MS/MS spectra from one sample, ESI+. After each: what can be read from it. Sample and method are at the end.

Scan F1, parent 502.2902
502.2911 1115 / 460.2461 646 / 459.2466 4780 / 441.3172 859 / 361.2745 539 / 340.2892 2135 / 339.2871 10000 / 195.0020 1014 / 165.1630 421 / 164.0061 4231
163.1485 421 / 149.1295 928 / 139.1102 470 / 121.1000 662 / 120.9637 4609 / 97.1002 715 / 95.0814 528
A weak lead: LPE 18:1, C23H46NO7P, [M+Na]+. Another ion of the same compound would help confirm this. Estimated probability 0.54. It comes off at 6.5 min.
Assigned peaks: 97.1002 C7H13+; 163.1485 C12H19+; 164.0061 C2H8NNaO4P+; 165.1630 C12H21+; 459.2466 C21H41NaO7P+ (C2H5N lost); 460.2461 C20H40NNaO7P+ (C3H6 lost); 502.2911 C23H46NNaO7P+ precursor

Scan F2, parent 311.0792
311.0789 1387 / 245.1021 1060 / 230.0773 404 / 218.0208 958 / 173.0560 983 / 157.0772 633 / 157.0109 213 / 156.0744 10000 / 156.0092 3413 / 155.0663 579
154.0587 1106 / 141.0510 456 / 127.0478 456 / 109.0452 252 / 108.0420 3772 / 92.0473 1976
Likely Sulfadimethoxine, COc1cc(NS(=O)(=O)c2ccc(N)cc2)nc(OC)n1 (C12H14N4O4S, [M+H]+). Estimated probability 0.79. It comes off at 3.9 min.
Assigned peaks: 92.0473 C6H6N+ (*c1ccc(N)cc1); 127.0478 C5H7N2O2+ (C7H8N2O2S lost); 154.0587 C6H8N3O2+ (*Nc1cc(OC)nc(OC)n1); 156.0744 C6H10N3O2+ (*Nc1cc(OC)nc(OC)n1); 173.0560 C6H9N2O4+ (C6H6N2S lost); 245.1021 C12H13N4O2+ (H2O2S lost); 311.0789 C12H15N4O4S+ precursor
Candidates for C12H14N4O4S [M+H]+, with the chance of each: Sulfadimethoxine, COc1cc(NS(=O)(=O)c2ccc(N)cc2)nc(OC)n1: 0.79; sulphamoprine, COc1cc(OC)nc(NS(=O)(=O)c2ccc(N)cc2)n1: 0.09; Sulfadoxine, COc1ncnc(NS(=O)(=O)c2ccc(N)cc2)c1OC: 0.05; not listed: 0.07

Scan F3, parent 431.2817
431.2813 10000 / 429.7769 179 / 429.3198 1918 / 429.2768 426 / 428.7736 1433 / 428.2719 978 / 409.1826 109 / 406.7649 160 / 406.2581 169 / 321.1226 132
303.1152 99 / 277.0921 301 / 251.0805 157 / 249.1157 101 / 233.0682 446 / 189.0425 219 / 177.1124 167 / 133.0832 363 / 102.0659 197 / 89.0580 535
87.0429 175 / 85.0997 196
Low-mass fragments fit 89.0580 C4H9O2+, 87.0429 C4H7O2+, 85.0997 C6H13+. Possible markers: 89.0580 (polyethylene glycol unit). It comes off at 7.2 min.

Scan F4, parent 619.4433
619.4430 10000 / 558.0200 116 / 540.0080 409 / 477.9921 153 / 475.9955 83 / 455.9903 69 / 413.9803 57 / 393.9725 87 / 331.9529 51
Ion formula probably C31H64NaO10+. Another ion of the same compound would help confirm this. It comes off at 7.2 min.

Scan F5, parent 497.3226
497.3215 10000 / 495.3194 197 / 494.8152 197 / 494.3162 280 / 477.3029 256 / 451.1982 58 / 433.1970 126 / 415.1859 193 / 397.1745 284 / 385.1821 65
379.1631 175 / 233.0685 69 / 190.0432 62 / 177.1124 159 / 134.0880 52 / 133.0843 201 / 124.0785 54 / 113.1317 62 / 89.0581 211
Low-mass fragments fit 113.1317 C8H17+, 89.0581 C4H9O2+. Possible markers: 89.0581 (polyethylene glycol unit). It comes off at 7.1 min.

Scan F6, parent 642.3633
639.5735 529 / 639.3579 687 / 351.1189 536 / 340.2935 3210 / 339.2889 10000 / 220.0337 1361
Ranked ion formulas (unconfirmed): C36H52NO9+ (score 0.09, explains 81%). It comes off at 6.4 min.

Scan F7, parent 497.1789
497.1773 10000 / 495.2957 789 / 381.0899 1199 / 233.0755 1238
Ion formula probably C25H30NaO9+. A better scan would help confirm this. Estimated probability 0.82. It comes off at 5.7 min.
Assigned peaks: 233.0755 C11H14NaO4+; 381.0899 C19H18NaO7+ (C6H12O2 lost); 497.1773 C25H30NaO9+ precursor

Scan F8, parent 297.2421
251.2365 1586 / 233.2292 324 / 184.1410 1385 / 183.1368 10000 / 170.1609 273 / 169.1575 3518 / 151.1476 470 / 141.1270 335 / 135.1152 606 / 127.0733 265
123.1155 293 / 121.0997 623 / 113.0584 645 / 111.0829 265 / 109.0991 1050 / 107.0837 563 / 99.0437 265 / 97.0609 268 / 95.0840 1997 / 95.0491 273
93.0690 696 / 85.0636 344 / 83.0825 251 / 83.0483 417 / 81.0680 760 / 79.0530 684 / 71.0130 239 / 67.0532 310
C18H33O3+; most likely C18H32O3 as [M+H]+. No structure assigned. Estimated probability 0.86. It comes off at 7.1 min.
Assigned peaks: 79.0530 C6H7+; 81.0680 C6H9+; 83.0483 C5H7O+; 93.0690 C7H9+; 95.0840 C7H11+; 107.0837 C8H11+ (C10H22O3 lost); 109.0991 C8H13+ (C10H20O3 lost); 113.0584 C6H9O2+ (C12H24O lost); 121.0997 C9H13+ (C9H20O3 lost); 135.1152 C10H15+ (C8H18O3 lost); 151.1476 C11H19+ (C7H14O3 lost); 169.1575 C11H21O+ (C7H12O2 lost); 183.1368 C11H19O2+ (C7H14O lost); 251.2365 C17H31O+ (CH2O2 lost)

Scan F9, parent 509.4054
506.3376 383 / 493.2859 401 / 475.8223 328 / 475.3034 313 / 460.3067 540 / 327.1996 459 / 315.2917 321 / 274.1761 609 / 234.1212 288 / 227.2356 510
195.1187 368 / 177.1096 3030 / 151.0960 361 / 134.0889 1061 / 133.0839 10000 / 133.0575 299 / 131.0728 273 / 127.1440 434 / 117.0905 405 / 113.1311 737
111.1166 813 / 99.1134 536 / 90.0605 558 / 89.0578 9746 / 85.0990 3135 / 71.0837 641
C27H57O8+; most likely C27H56O8 as [M+H]+. No structure assigned. Likely class: Organooxygen compounds. A better scan would help confirm this. Estimated probability 0.90. It comes off at 7.4 min.
Assigned peaks: 71.0837 C5H11+; 85.0990 C6H13+; 111.1166 C8H15+; 113.1311 C8H17+; 117.0905 C6H13O2+; 227.2356 C15H31O+; 327.1996 C14H31O8+ (C13H26 lost)
Candidates for C27H56O8 [M+H]+, with the chance of each: CCCCCCCCCCCCCOCCOCCOCCOCCOCCOCCOCCO: 0.14; CCCCCCCCCCCC(C)OCCOCCOCCOCCOCCOCCOCCO (in silico): 0.06; CC(C)CCCCCCCCCCOCCOCCOCCOCCOCCOCCOCCO: 0.03; not listed: 0.77

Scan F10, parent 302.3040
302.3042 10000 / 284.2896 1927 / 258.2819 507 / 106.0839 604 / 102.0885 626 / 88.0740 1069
C18H40NO2+; most likely C18H39NO2 as [M+H]+. No structure assigned. It comes off at 5.9 min.

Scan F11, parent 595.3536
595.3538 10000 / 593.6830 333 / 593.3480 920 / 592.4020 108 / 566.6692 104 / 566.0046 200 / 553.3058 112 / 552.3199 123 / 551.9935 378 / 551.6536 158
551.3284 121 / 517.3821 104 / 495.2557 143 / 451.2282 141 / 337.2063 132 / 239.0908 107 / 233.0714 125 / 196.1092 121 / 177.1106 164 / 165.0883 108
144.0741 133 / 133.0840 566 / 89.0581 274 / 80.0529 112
Neutral losses: C3H6 to 553.3058. Low-mass fragments fit 144.0741 C5H10N3O2+, 89.0581 C4H9O2+. Possible markers: 89.0581 (polyethylene glycol unit). It comes off at 6.9 min.

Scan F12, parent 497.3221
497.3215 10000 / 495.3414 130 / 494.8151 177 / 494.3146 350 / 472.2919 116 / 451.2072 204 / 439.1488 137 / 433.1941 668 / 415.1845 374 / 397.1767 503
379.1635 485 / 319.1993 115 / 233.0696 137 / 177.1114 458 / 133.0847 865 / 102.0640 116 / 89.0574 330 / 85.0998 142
Low-mass fragments fit 102.0640 C3H8N3O+, 89.0574 C4H9O2+, 85.0998 C6H13+. Possible markers: 89.0574 (polyethylene glycol unit). It comes off at 7.1 min.

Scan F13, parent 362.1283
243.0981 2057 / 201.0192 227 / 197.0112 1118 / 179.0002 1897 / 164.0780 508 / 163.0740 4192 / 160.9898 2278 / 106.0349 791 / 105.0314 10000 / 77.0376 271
Not annotated. It comes off at 6.8 min.

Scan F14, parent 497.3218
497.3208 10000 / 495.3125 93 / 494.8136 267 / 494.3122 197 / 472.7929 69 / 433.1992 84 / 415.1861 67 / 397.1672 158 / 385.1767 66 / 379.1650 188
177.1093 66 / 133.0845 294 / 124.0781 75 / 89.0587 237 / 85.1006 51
Low-mass fragments fit 89.0587 C4H9O2+, 85.1006 C6H13+. Possible markers: 89.0587 (polyethylene glycol unit). It comes off at 7.1 min.

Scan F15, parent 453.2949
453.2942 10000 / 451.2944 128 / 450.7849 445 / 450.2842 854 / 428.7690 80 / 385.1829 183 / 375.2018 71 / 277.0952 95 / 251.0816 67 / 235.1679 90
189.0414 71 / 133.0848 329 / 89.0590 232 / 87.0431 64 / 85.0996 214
Low-mass fragments fit 89.0590 C4H9O2+, 87.0431 C4H7O2+, 85.0996 C6H13+. Possible markers: 89.0590 (polyethylene glycol unit). It comes off at 7.1 min.

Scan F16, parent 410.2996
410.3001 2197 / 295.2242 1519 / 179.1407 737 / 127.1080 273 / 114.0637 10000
Ion formula probably C22H40N3O4+. Another ion of the same compound would help confirm this. Estimated probability 0.81. It comes off at 5.1 min.
Assigned peaks: 114.0637 C4H8N3O+; 295.2242 C18H31O3+ (C4H9N3O lost); 410.3001 C22H40N3O4+ precursor

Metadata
Species: Homo sapiens
Mass spectrometer: maXis
Study design: Pregnant participants took a probiotic supplement intended to promote a vaginal microbiome associated with lower risk of spontaneous preterm birth. Vaginal swabs, rectal swabs and urine were collected before and after supplementation and profiled by untargeted LC-MS/MS.
This injection: method: C18 RP-UHPLC, positive, Bruker maXis Impact; clinical group: pregnant; treatment: before probiotic supplement; material: vaginal swab
Data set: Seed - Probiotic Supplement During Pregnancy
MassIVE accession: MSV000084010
